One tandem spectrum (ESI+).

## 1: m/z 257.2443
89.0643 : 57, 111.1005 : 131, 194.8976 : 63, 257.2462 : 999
Ion formula probably C16H33O2+. This scan alone may not settle the call. Elutes at 150 s.

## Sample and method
Source: Staphylococcus aureus
Acquired on: maXis
Study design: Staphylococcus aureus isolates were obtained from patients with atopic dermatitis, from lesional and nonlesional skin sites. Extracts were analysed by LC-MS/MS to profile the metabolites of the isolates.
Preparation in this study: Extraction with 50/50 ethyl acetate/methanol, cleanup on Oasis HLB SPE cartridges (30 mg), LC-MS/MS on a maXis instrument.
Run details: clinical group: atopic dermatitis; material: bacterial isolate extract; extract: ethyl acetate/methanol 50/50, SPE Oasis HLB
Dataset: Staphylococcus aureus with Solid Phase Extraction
